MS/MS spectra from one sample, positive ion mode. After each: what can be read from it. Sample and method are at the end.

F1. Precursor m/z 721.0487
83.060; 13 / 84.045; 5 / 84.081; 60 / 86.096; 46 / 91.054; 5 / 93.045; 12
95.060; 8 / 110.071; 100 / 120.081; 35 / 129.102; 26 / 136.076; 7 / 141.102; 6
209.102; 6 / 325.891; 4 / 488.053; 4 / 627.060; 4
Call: Small ions: 141.102 C7H13N2O+, 136.076 C8H10NO+, 129.102 C6H13N2O+, 120.081 C8H10N+, 110.071 C5H8N3+, 95.060 C5H7N2+, 93.045 C5H5N2+, 86.096 C5H12N+, 84.081 C5H10N+, 83.060 C4H7N2+. Often a marker: 120.081 (phenylalanine immonium), 110.071 (histidine immonium), 86.096 (leucine or isoleucine immonium); isomers are possible. No confident formula. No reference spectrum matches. The spectrum may be mixed. Elutes at 16.6 min. CE 50.

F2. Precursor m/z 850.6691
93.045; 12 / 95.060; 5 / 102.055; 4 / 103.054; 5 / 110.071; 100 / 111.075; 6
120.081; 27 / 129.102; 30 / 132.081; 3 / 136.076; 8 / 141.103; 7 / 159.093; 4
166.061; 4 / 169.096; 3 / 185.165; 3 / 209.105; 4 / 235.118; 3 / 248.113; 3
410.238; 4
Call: Small ions: 136.076 C8H10NO+, 129.102 C6H13N2O+, 120.081 C8H10N+, 110.071 C5H8N3+, 103.054 C8H7+, 95.060 C5H7N2+, 93.045 C5H5N2+. Often a marker: 120.081 (phenylalanine immonium), 110.071 (histidine immonium); isomers are possible. No confident formula. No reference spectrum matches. Elutes at 16.6 min. CE 50.

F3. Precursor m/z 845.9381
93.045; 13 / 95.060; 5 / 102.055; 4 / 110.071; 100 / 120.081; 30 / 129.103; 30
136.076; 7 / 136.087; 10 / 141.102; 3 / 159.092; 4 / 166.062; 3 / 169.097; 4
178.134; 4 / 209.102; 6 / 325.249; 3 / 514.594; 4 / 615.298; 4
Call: Small ions: 136.076 C8H10NO+, 120.081 C8H10N+, 110.071 C5H8N3+, 95.060 C5H7N2+, 93.045 C5H5N2+. Often a marker: 120.081 (phenylalanine immonium), 110.071 (histidine immonium); isomers are possible. No confident formula. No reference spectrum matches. Elutes at 16.6 min. CE 50.

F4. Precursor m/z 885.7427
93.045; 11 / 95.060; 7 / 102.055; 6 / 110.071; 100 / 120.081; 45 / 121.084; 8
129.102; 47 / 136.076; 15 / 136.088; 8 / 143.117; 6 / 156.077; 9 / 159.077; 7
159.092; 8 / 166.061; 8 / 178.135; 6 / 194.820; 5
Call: Small ions: 159.092 C10H11N2+, 156.077 C6H10N3O2+, 136.076 C8H10NO+, 129.102 C6H13N2O+, 120.081 C8H10N+, 110.071 C5H8N3+, 102.055 C4H8NO2+, 95.060 C5H7N2+, 93.045 C5H5N2+. Often a marker: 136.076 (tyrosine immonium), 120.081 (phenylalanine immonium), 110.071 (histidine immonium); isomers are possible. No confident formula. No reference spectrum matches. The spectrum may be mixed. Elutes at 16.6 min. CE 50.

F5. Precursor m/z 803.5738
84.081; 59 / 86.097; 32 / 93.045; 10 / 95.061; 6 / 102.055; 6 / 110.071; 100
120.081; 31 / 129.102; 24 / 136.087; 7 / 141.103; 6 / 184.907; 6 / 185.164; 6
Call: Small ions: 141.103 C7H13N2O+, 136.087 C7H10N3+, 129.102 C6H13N2O+, 120.081 C8H10N+, 110.071 C5H8N3+, 102.055 C4H8NO2+, 95.061 C5H7N2+, 93.045 C5H5N2+, 86.097 C5H12N+, 84.081 C5H10N+. Often a marker: 120.081 (phenylalanine immonium), 110.071 (histidine immonium), 86.097 (leucine or isoleucine immonium); isomers are possible. No confident formula. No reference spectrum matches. The spectrum may be mixed. Elutes at 16.6 min. CE 50.

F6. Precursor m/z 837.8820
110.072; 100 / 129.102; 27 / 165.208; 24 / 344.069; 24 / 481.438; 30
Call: Small ions: 129.102 C6H13N2O+, 110.072 C5H8N3+. Often a marker: 110.072 (histidine immonium); isomers are possible. No confident formula. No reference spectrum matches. The spectrum may be mixed. Elutes at 16.6 min. CE 50.

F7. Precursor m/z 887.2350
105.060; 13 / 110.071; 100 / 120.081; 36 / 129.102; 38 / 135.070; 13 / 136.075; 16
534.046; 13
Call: Small ions: 136.075 C8H10NO+, 129.102 C6H13N2O+, 120.081 C8H10N+, 110.071 C5H8N3+. Often a marker: 136.075 (tyrosine immonium), 120.081 (phenylalanine immonium), 110.071 (histidine immonium); isomers are possible. No confident formula. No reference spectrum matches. The spectrum may be mixed. Elutes at 16.6 min. CE 50.

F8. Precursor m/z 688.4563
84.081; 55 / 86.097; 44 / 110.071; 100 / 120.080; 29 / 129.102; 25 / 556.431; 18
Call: Small ions: 129.102 C6H13N2O+, 120.080 C8H10N+, 110.071 C5H8N3+, 86.097 C5H12N+, 84.081 C5H10N+. Often a marker: 120.080 (phenylalanine immonium), 110.071 (histidine immonium), 86.097 (leucine or isoleucine immonium); isomers are possible. Formula candidates: C35H66N3O8S+ (100% of fragment height). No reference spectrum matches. The spectrum may be mixed. Elutes at 16.6 min. CE 50.

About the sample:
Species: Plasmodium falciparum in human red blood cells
MS platform: Thermo Orbitrap Exploris 240
Material: red blood cells
Strain: PfD7-GFP
Dose: 41 µM
Health: infected
Time: 8 h
Sample: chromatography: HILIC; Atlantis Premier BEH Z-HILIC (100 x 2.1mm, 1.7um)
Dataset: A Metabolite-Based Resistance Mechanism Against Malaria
